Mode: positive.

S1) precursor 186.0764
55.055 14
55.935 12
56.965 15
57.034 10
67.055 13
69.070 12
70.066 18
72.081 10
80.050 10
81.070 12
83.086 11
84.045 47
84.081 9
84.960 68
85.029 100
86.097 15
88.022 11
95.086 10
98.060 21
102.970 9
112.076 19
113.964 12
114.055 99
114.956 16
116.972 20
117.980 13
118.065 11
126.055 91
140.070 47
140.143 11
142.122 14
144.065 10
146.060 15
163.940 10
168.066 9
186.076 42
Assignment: Ion formula probably C8H12NO4+. It comes off at 117 s.
Peaks: 55.055 C4H7+ | 57.034 C3H5O+ | 67.055 C5H7+ | 69.070 C5H9+ | 70.066 C4H8N+ | 72.081 C4H10N+ | 80.050 C5H6N+ | 81.070 C6H9+ | 83.086 C6H11+ | 84.045 C4H6NO+ | 84.081 C5H10N+ | 85.029 C4H5O2+ | 86.097 C5H12N+ loss of C3O4 | 95.086 C7H11+ loss of CHNO4 | 98.060 C5H8NO+ loss of C3H4O3 | 112.076 C6H10NO+ loss of C2H2O3 | 114.055 C5H8NO2+ loss of C3H4O2 | 126.055 C6H8NO2+ loss of C2H4O2 | 140.070 C7H10NO2+ loss of CH2O2 | 144.065 C6H10NO3+ loss of C2H2O | 168.066 C8H10NO3+ loss of H2O | 186.076 C8H12NO4+ precursor

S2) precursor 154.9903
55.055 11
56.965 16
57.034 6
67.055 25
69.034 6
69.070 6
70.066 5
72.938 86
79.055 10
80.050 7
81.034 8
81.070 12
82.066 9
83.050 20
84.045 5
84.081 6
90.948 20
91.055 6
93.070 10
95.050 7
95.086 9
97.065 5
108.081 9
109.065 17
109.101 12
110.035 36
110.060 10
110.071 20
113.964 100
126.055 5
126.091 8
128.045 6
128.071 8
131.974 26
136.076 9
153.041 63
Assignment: Reads as iron adduct ion (FeC4H7N2O+). It comes off at 117 s.

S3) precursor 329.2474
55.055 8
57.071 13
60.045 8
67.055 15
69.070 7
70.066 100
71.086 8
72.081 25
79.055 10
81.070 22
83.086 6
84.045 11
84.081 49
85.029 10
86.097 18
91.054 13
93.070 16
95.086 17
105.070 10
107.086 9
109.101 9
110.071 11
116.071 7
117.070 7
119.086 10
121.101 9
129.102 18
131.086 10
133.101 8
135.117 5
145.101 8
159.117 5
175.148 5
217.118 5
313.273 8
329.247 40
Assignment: Small ions: 159.117 C12H15+, 145.101 C11H13+, 133.101 C10H13+, 131.086 C10H11+, 121.101 C9H13+, 119.086 C9H11+, 117.070 C9H9+, 116.071 C5H10NO2+, 109.101 C8H13+, 107.086 C8H11+, 105.070 C8H9+, 95.086 C7H11+, 93.070 C7H9+, 91.054 C7H7+, 86.097 C5H12N+, 85.029 C4H5O2+, 84.081 C5H10N+, 84.045 C4H6NO+, 83.086 C6H11+, 81.070 C6H9+, 79.055 C6H7+, 72.081 C4H10N+, 71.086 C5H11+, 70.066 C4H8N+, 69.070 C5H9+, 67.055 C5H7+, 60.045 C2H6NO+, 57.071 C4H9+, 55.055 C4H7+. Often a marker: 86.097 (leucine or isoleucine immonium), 84.081 (lysine or pipecolate immonium), 70.066 (proline immonium); isomers are possible. It comes off at 117 s.

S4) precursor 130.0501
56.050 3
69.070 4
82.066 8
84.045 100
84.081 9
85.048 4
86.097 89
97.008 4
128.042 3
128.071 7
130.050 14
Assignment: Likely Pyroglutamic acid, O=C1CCC(C(=O)O)N1 or a close isomer (C5H7NO3, [M+H]+). It comes off at 118 s.
Peaks: 84.045 C4H6NO+ loss of CH2O2 | 130.050 C5H8NO3+ precursor
Candidates for C5H7NO3 [M+H]+, with the chance of each: Pyroglutamic acid, O=C1CCC(C(=O)O)N1 0.38 | 4-hydroxy-2,3-dihydro-1H-pyrrole-2-carboxylic acid, O=C(O)C1CC(O)=CN1 0.03 | not listed 0.59

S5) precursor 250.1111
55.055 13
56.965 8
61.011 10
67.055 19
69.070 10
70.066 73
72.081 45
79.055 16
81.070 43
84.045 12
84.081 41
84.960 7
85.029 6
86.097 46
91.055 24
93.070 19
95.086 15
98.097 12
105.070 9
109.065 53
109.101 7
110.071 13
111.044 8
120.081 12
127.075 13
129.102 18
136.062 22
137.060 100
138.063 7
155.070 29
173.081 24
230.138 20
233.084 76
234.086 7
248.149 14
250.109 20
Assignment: Ion formula probably C11H16N5S+. This spectrum alone may not be enough to confirm it. It comes off at 119 s.
Peaks: 55.055 C4H7+ | 61.011 C2H5S+ | 67.055 C5H7+ | 69.070 C5H9+ | 70.066 C4H8N+ | 72.081 C4H10N+ | 79.055 C6H7+ | 81.070 C6H9+ | 84.081 C5H10N+ | 86.097 C5H12N+ | 91.055 C7H7+ | 93.070 C7H9+ | 95.086 C7H11+ | 98.097 C6H12N+ | 105.070 C8H9+ | 109.101 C8H13+ | 120.081 C8H10N+ | 136.062 C5H6N5+
Candidates for C11H15N5S [M+H]+, with the chance of each: N-(3-methylbut-2-enyl)-2-methylsulfanyl-7H-purin-6-amine, CSc1nc(NCC=C(C)C)c2[nH]cnc2n1 0.21 | not listed 0.79

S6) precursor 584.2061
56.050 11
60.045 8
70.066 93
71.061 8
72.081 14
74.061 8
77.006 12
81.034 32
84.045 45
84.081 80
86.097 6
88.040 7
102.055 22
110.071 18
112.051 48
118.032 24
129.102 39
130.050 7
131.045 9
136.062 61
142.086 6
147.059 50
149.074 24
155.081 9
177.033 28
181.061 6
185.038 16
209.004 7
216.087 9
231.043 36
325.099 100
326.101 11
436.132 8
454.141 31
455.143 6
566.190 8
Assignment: Ion formula probably C21H38N5O10S2+. It comes off at 119 s.
Peaks: 56.050 C3H6N+ | 60.045 C2H6NO+ | 70.066 C4H8N+ | 71.061 C3H7N2+ | 72.081 C4H10N+ | 74.061 C3H8NO+ | 77.006 C2H5OS+ | 81.034 C5H5O+ | 84.045 C4H6NO+ | 84.081 C5H10N+ | 86.097 C5H12N+ | 88.040 C3H6NO2+ | 102.055 C4H8NO2+ | 110.071 C5H8N3+ | 112.051 C4H6N3O+ | 118.032 C4H8NOS+ | 129.102 C6H13N2O+ | 130.050 C5H8NO3+ | 131.045 C4H7N2O3+ | 136.062 C5H6N5+ | 142.086 C7H12NO2+ | 147.059 C5H11N2OS+ | 149.074 C5H13N2OS+ | 155.081 C7H11N2O2+ | 177.033 C5H9N2O3S+ | 181.061 C8H9N2O3+
Candidates for C21H37N5O10S2 [M+H]+, with the chance of each: CC(C)(CO)C(O)C(=O)NCCC(=O)NCCSSCC(NC(=O)CCC(N)C(=O)O)C(=O)NCC(=O)O (in silico) 0.16 | not listed 0.84

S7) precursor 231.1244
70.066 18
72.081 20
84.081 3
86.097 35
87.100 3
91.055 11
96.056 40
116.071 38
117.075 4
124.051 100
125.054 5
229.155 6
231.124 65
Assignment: Small ions: 124.051 C5H6N3O+, 86.097 C5H12N+, 72.081 C4H10N+, 70.066 C4H8N+. Often a marker: 86.097 (leucine or isoleucine immonium), 70.066 (proline immonium); isomers are possible. It comes off at 120 s.

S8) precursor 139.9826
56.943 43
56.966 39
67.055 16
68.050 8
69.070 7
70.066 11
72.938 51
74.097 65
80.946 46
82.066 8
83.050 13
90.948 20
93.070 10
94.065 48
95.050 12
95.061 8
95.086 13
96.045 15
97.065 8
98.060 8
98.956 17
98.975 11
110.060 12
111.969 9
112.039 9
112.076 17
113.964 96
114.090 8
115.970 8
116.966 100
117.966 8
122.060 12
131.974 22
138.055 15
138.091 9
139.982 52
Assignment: Reads as inorganic or metal-containing ion. It comes off at 120 s.

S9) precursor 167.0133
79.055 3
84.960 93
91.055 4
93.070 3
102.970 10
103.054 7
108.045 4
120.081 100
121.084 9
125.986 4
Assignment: Reads as calcium adduct ion (CaC5H7N2O2+). This scan alone may not settle the call. It comes off at 121 s.

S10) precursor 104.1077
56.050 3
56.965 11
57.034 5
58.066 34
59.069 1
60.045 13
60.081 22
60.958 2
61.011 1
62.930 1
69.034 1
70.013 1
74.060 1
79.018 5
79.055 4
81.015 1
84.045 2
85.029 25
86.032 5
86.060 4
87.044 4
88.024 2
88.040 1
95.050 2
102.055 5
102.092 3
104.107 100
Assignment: Ion formula probably C5H14NO+. It comes off at 123 s.
Peaks: 56.050 C3H6N+ loss of C2H8O | 57.034 C3H5O+ loss of C2H9N | 58.066 C3H8N+ loss of C2H6O | 60.045 C2H6NO+ loss of C3H8 | 60.081 C3H10N+ loss of C2H4O | 104.107 C5H14NO+ precursor

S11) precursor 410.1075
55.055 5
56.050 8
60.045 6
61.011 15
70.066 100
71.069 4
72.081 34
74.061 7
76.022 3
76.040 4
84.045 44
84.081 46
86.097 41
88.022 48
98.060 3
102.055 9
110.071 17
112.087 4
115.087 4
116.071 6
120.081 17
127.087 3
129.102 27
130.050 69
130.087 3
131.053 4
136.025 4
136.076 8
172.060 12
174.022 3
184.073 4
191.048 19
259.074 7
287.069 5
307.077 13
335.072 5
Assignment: C14H24N3O7S2+; most likely C14H23N3O7S2 as [M+H]+. No structure assigned. It comes off at 130 s.
Peaks: 55.055 C4H7+ | 56.050 C3H6N+ | 60.045 C2H6NO+ | 61.011 C2H5S+ | 70.066 C4H8N+ | 72.081 C4H10N+ | 74.061 C3H8NO+ | 84.045 C4H6NO+ | 84.081 C5H10N+ | 86.097 C5H12N+ | 88.022 C3H6NS+ | 102.055 C4H8NO2+ | 110.071 C5H8N3+ | 112.087 C5H10N3+ | 115.087 C5H11N2O+ | 116.071 C5H10NO2+ | 120.081 C8H10N+ | 129.102 C6H13N2O+ | 130.050 C5H8NO3+ | 136.076 C8H10NO+ | 172.060 C7H10NO4+ | 259.074 C10H15N2O4S+ | 287.069 C11H15N2O5S+ | 307.077 C11H19N2O4S2+ | 335.072 C12H19N2O5S2+ loss of C2H5NO2
Candidates for C14H23N3O7S2 [M+H]+, with the chance of each: CSCSCC(NC(=O)CCC(NC(C)=O)C(=O)O)C(=O)NCC(=O)O (in silico) 0.13 | CSCSCC(NC(=O)C(CCC(=O)O)NC(C)=O)C(=O)NCC(=O)O 0.08 | CSSCCC(NC(=O)CCC(NC(C)=O)C(=O)O)C(=O)NCC(=O)O (in silico) 0.03 | not listed 0.76

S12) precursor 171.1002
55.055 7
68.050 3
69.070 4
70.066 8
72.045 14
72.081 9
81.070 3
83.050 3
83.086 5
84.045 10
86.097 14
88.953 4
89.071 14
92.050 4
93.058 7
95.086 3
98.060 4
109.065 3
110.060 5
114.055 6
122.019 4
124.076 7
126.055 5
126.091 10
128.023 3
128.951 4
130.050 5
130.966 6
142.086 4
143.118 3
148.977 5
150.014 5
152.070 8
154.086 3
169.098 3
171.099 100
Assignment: Small ions: 114.055 C5H8NO2+, 98.060 C5H8NO+, 95.086 C7H11+, 83.086 C6H11+, 83.050 C5H7O+, 81.070 C6H9+. It comes off at 132 s.

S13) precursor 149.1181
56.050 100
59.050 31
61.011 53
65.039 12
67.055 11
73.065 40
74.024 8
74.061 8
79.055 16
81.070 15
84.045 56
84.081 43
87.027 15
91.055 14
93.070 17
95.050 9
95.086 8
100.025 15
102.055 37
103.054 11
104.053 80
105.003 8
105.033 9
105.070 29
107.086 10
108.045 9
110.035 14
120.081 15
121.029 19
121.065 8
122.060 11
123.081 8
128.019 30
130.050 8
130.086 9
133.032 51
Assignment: Small ions: 120.081 C8H10N+, 107.086 C8H11+, 105.070 C8H9+, 84.081 C5H10N+, 74.061 C3H8NO+, 73.065 C4H9O+, 59.050 C3H7O+. Often a marker: 84.081 (lysine or pipecolate immonium); isomers are possible. It comes off at 133 s.

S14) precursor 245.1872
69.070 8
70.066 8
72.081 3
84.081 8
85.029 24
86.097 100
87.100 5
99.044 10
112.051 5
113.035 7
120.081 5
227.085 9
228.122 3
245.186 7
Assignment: [M+H]+ of C12H24N2O3; a weak lead is Leucylleucine, CC(C)CC(N)C(=O)NC(CC(C)C)C(=O)O or something close to it. Likely class: Carboxylic acids and derivatives. It comes off at 134 s.
Peaks: 69.070 C5H9+ | 70.066 C4H8N+ | 84.081 C5H10N+ | 85.029 C4H5O2+ | 86.097 C5H12N+ | 99.044 C5H7O2+ | 113.035 C4H5N2O2+ | 120.081 C8H10N+ | 245.186 C12H25N2O3+ precursor
Candidates for C12H24N2O3 [M+H]+, with the chance of each: Leucylleucine, CC(C)CC(N)C(=O)NC(CC(C)C)C(=O)O 0.52 | H-Leu-Ile-OH, CCC(C)C(NC(=O)C(N)CC(C)C)C(=O)O 0.05 | H-Ile-Leu-OH, CCC(C)C(N)C(=O)NC(CC(C)C)C(=O)O 0.04 | Isoleucylisoleucine, CCC(C)C(N)C(=O)NC(C(=O)O)C(C)CC 0.03 | not listed 0.36

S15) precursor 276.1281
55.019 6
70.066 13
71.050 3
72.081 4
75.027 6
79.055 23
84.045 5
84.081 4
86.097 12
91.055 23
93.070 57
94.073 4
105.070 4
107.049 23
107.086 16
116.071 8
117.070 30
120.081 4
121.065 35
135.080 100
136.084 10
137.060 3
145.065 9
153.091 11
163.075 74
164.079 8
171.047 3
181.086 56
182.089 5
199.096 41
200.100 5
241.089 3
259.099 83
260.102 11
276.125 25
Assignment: C12H22NO4S+; most likely C12H18O4S as [M+NH4]+. No structure assigned. It comes off at 134 s.
Peaks: 55.019 C3H3O+ | 75.027 C3H7S+ | 79.055 C6H7+ | 91.055 C7H7+ | 93.070 C7H9+ | 105.070 C8H9+ | 107.049 C7H7O+ | 107.086 C8H11+ | 117.070 C9H9+ | 121.065 C8H9O+ | 135.080 C9H11O+ | 145.065 C10H9O+ | 153.091 C9H13O2+ | 163.075 C10H11O2+ | 181.086 C10H13O3+ loss of C2H9NOS | 199.096 C10H15O4+ loss of C2H7NS | 259.099 C12H19O4S+ loss of NH3 | 276.125 C12H22NO4S+ precursor

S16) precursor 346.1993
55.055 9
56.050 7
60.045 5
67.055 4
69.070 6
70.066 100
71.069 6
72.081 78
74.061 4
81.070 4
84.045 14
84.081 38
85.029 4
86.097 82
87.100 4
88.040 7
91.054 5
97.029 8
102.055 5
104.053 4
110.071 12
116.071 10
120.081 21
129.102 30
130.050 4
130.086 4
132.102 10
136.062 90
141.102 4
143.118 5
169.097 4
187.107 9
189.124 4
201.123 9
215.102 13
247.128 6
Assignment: Ion formula probably C15H28N3O6+. It comes off at 135 s.
Peaks: 55.055 C4H7+ | 56.050 C3H6N+ | 60.045 C2H6NO+ | 67.055 C5H7+ | 69.070 C5H9+ | 70.066 C4H8N+ | 72.081 C4H10N+ | 74.061 C3H8NO+ | 84.045 C4H6NO+ | 84.081 C5H10N+ | 86.097 C5H12N+ | 88.040 C3H6NO2+ | 91.054 C7H7+ | 97.029 C5H5O2+ | 102.055 C4H8NO2+ | 110.071 C5H8N3+ | 116.071 C5H10NO2+ | 120.081 C8H10N+ | 129.102 C6H13N2O+ | 132.102 C6H14NO2+ | 143.118 C7H15N2O+ | 187.107 C8H15N2O3+ | 189.124 C8H17N2O3+ | 201.123 C9H17N2O3+ | 215.102 C9H15N2O4+ | 247.128 C10H19N2O5+ loss of C5H9NO

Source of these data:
Species: Mus musculus
Acquired on: Q Exactive Plus
Sample metadata: time: 17 days after infection; treatment: infected, benznidazole; material: liver; health: acute Chagas disease; strain: C3H/HeJ; method: C8 column, positive mode, Q Exactive Plus
Study: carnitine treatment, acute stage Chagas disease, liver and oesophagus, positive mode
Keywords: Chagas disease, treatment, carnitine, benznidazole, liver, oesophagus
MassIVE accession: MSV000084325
